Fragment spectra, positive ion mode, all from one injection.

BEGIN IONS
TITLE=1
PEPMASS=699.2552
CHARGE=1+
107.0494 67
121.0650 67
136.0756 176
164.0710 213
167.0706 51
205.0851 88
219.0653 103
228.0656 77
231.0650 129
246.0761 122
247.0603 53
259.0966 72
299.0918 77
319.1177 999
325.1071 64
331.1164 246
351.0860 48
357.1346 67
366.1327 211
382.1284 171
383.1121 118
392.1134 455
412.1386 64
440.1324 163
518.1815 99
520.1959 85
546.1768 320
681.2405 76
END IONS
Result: Ion C38H39N2O11+, likely [M+H]+ of C38H38N2O11; structure open. Class: Aryltetralin lignans. This scan alone may not settle the call. (p = 0.88). Retention 4.5 min.
Peak formulas, by exact mass: 107.0494 C7H7O+; 121.0650 C8H9O+; 136.0756 C8H10NO+; 164.0710 C9H10NO2+; 167.0706 C9H11O3+; 205.0851 C12H13O3+; 219.0653 C12H11O4+; 228.0656 C13H10NO3+; 231.0650 C13H11O4+; 246.0761 C13H12NO4+; 247.0603 C13H11O5+; 259.0966 C15H15O4+; 299.0918 C17H15O5+; 319.1177 C17H19O6+; 325.1071 C19H17O5+; 351.0860 C20H15O6+; 382.1284 C21H20NO6+; 383.1121 C21H19O7+; 392.1134 C22H18NO6+; 412.1386 C22H22NO7+; 440.1324 C20H24O11+•; 518.1815 C29H28NO8+; 520.1959 C29H30NO8+; 546.1768 C30H28NO9+

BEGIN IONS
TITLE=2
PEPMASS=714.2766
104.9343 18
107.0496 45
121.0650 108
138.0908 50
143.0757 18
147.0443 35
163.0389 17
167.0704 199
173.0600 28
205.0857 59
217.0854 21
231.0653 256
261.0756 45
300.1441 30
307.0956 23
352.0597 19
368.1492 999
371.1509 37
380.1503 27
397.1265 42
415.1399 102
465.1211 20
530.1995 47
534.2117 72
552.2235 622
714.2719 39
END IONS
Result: Precursor loses C6H10O5 to 552.2235. Small ions: 167.0704 C9H11O3+, 121.0650 C8H9O+. Retention 4.6 min.

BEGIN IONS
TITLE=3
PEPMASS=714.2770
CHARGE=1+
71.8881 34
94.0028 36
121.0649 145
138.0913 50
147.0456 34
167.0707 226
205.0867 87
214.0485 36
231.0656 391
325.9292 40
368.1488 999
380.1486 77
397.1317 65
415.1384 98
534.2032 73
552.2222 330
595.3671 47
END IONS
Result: Small ions: 167.0707 C9H11O3+, 121.0649 C8H9O+. Retention 4.6 min.

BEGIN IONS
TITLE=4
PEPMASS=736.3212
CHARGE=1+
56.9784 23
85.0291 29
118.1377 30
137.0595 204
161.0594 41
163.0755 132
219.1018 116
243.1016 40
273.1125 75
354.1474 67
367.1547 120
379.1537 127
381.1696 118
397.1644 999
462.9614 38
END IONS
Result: Ranked ion formulas (unconfirmed): C27H55NNaO20+ (score 0.17, explains 86%). Retention 4.6 min.

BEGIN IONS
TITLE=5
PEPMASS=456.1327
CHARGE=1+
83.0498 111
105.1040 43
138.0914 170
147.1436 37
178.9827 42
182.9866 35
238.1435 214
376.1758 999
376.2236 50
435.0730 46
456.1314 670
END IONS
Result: Ranked ion formulas (unconfirmed): C20H26NO9S+ (score 0.65, explains 61%). If C20H26NO9S+: assigned ions: 376.1758 C20H26NO6+, 238.1435 C13H20NO3+, 178.9827 C4H3O8+, 83.0498 C5H7O+. Precursor loses SO3 to 376.1758. Retention 4.6 min.

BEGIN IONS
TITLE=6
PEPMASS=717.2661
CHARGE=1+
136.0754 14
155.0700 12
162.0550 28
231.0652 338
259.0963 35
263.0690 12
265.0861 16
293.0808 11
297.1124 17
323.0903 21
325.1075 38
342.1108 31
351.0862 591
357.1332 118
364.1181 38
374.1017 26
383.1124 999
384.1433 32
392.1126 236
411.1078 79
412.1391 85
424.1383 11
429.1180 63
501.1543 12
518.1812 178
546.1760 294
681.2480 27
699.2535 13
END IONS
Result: Ion C38H41N2O12+, likely [M+H]+ of C38H40N2O12; structure open. Class: Aryltetralin lignans. (p = 0.89). Retention 4.6 min.
Peak formulas, by exact mass: 231.0652 C13H11O4+; 351.0862 C20H15O6+; 357.1332 C20H21O6+; 383.1124 C21H19O7+; 392.1126 C22H18NO6+; 411.1078 C22H19O8+; 412.1391 C22H22NO7+; 429.1180 C22H21O9+; 518.1812 C29H28NO8+; 546.1760 C30H28NO9+
Chance of each structure for C38H40N2O12 [M+H]+: COc1cc(C2c3c(cc(OC)c(O)c3OC)C=C(C(=O)NCC(O)c3ccc(O)cc3)C2C(=O)NCC(O)c2ccc(O)cc2)cc(OC)c1O (in silico) 20%; other 80%

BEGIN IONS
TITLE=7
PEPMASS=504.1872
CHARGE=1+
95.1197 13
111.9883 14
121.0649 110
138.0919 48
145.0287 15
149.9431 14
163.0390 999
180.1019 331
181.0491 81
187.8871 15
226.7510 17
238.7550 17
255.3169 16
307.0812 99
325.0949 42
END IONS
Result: Ion formula probably C25H30NO10+. Another ion of the same compound would help confirm this. (p = 0.78). Retention 4.6 min.
Peak formulas, by exact mass: 121.0649 C8H9O+; 138.0919 C8H12NO+; 163.0390 C9H7O3+; 180.1019 C10H14NO2+; 181.0491 C9H9O4+; 307.0812 C15H15O7+

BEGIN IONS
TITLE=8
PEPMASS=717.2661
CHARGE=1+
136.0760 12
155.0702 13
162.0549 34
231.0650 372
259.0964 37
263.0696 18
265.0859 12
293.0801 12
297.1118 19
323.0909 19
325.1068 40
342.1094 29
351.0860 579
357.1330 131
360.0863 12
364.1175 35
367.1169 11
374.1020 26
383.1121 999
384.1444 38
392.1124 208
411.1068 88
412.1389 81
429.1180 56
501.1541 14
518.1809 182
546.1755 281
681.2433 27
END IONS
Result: Ion C38H41N2O12+, likely [M+H]+ of C38H40N2O12; structure open. Class: Aryltetralin lignans. (p = 0.89). Retention 4.6 min.
Peak formulas, by exact mass: 231.0650 C13H11O4+; 325.1068 C19H17O5+; 351.0860 C20H15O6+; 357.1330 C20H21O6+; 383.1121 C21H19O7+; 392.1124 C22H18NO6+; 411.1068 C22H19O8+; 412.1389 C22H22NO7+; 429.1180 C22H21O9+; 518.1809 C29H28NO8+; 546.1755 C30H28NO9+
Chance of each structure for C38H40N2O12 [M+H]+: COc1cc(C2c3c(cc(OC)c(O)c3OC)C=C(C(=O)NCC(O)c3ccc(O)cc3)C2C(=O)NCC(O)c2ccc(O)cc2)cc(OC)c1O (in silico) 20%; other 80%

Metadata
Source: Capsicum annuum
Instrument: Orbitrap Fusion
Setting: botanical garden, adult live plants
Material: leaf
Study: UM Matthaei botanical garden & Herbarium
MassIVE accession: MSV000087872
